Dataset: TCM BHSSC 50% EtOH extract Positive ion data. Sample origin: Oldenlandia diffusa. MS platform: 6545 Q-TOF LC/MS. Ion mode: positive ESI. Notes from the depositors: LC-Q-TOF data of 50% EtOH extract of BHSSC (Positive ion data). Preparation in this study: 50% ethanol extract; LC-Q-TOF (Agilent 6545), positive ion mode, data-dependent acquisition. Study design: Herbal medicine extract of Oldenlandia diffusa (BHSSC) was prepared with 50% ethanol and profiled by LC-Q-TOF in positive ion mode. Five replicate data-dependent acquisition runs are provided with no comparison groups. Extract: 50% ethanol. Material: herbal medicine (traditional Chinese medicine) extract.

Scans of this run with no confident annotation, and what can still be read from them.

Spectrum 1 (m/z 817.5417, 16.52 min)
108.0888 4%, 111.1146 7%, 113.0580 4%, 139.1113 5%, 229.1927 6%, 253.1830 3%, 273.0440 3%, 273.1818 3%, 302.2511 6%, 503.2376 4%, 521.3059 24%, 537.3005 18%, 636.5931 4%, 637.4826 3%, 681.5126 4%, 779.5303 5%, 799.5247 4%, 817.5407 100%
Fragments with one fitting formula: 139.1113 C9H15O+. No confident formula. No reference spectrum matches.

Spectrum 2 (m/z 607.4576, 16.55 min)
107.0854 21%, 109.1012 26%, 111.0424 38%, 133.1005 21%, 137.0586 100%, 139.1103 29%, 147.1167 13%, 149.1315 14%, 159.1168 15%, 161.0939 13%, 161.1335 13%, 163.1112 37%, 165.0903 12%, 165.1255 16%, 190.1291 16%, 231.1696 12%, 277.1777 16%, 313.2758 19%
Fragments with one fitting formula: 165.0903 C10H13O2+, 163.1112 C11H15O+, 149.1315 C11H17+, 147.1167 C11H15+, 109.1012 C8H13+, 107.0854 C8H11+. No confident formula. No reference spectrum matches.

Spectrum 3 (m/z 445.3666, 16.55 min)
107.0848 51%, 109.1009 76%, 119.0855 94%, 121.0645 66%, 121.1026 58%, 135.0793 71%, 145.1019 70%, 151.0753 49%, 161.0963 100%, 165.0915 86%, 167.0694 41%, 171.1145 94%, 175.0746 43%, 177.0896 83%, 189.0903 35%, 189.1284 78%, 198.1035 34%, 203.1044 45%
Tentative composition C29H49O3+.
Peak formulas, by exact mass: 198.1035: C14H14O+• | 189.0903: C12H13O2+ | 177.0896: C11H13O2+ | 175.0746: C11H11O2+ | 167.0694: C9H11O3+ | 161.0963: C11H13O+ | 151.0753: C9H11O2+ | 135.0793: C9H11O+ | 121.0645: C8H9O+ | 119.0855: C9H11+ | 109.1009: C8H13+ | 107.0848: C8H11+

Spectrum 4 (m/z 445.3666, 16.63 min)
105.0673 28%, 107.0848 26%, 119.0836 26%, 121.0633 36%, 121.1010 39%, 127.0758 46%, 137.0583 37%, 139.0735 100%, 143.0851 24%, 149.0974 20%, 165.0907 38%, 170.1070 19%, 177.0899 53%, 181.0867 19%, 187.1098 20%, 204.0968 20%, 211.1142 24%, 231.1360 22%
Tentative composition C29H49O3+.

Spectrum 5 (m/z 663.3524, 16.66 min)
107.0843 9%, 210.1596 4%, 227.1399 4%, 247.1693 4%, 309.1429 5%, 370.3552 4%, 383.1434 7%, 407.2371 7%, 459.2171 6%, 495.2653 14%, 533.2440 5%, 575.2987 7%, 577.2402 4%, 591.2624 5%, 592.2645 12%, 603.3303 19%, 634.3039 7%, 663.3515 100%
Neutral losses: C2H4O2 to 603.3303. No confident formula. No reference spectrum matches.

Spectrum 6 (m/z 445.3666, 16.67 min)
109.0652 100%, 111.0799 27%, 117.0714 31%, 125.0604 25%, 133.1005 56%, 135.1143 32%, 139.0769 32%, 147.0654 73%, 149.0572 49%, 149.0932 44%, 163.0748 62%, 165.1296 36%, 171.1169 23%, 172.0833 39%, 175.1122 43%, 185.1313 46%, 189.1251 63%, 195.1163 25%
Tentative composition C29H49O3+. A better scan would help confirm this.

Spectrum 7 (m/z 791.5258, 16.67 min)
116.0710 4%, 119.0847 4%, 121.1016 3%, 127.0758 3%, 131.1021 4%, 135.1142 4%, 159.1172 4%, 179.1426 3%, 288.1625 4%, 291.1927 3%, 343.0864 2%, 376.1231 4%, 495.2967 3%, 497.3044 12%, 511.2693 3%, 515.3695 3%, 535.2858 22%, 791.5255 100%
Fragments with one fitting formula: 119.0847 C9H11+. No confident formula. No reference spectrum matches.

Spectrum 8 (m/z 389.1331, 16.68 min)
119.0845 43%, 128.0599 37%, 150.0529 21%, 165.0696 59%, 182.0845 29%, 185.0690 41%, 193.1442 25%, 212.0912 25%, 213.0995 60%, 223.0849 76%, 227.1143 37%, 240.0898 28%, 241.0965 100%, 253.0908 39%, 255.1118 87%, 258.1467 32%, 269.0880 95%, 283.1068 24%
Fragments with one fitting formula: 165.0696 C13H9+, 119.0845 C9H11+. No confident formula. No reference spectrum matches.
